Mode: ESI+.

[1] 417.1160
MAIN PEAKS, 10-100% at m/z 131.0486 [C9H7O+]; 132.0563 [C9H8O+•]; 133.0630; 160.0516 [C10H8O2+•]; 161.0585 [C10H9O2+]; 167.0694 [C9H11O3+]; 177.0534 [C10H9O3+]; 179.0332 [C9H7O4+]; 179.0678; 180.0777 [C10H12O3+•]; 192.0772 [C11H12O3+•]; 207.0282 [C10H7O5+]; 367.0793 [C20H15O7+ (loss of CH6O2)]; 417.1150 [C21H21O9+ precursor].
[M+H]+ of C21H20O9; a weak lead is Cleomiscosin C, COc1cc(C2Oc3c(OC)cc4ccc(=O)oc4c3OC2CO)cc(OC)c1O or something close to it. Estimated probability 0.52. Observed at 136 s.
Candidates for C21H20O9 [M+H]+, with the chance of each: Cleomiscosin C, COc1cc(C2Oc3c(OC)cc4ccc(=O)oc4c3OC2CO)cc(OC)c1O: 0.23; Clemiscosin D, COc1cc(C2Oc3c(c(OC)cc4ccc(=O)oc34)OC2CO)cc(OC)c1O: 0.10; Aleuritin, COc1cc(C2Oc3c(OC)cc4oc(=O)ccc4c3OC2CO)cc(OC)c1O: 0.04; something else: 0.63

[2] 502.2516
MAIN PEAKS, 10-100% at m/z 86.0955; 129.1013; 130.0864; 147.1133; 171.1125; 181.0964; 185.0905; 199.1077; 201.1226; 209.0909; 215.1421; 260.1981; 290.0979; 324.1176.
By mass alone: 171.1125 C8H15N2O2+, 86.0955 C5H12N+. Often a marker: 86.0955 (leucine or isoleucine immonium); isomers are possible. No formula scored well. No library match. Observed at 109 s.

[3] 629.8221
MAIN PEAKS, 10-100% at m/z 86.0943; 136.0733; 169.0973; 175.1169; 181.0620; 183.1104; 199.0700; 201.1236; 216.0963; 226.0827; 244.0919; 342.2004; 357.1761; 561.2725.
No formula scored well. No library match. Observed at 115 s.

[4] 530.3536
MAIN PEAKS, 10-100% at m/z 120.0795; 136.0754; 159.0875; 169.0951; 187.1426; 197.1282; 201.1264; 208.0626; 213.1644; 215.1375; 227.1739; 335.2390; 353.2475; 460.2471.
By mass alone: 136.0754 C8H10NO+. Often a marker: 136.0754 (tyrosine immonium); isomers are possible. No formula scored well. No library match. Observed at 122 s.

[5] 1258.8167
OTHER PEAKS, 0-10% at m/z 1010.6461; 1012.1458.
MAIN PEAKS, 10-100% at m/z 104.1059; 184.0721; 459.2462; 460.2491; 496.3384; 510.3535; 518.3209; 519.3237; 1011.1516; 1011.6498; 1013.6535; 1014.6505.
By mass alone: 104.1059 C5H14NO+. Often a marker: 104.1059 (choline); isomers are possible. No formula scored well. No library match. Observed at 220 s.

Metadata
Sample origin: Mus musculus
MS platform: impact
This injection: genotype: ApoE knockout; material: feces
Dataset: ApoE-Knockout Mice Hypoxia Antibiotics
Tags: Fecal, Mouse, Hypoxia
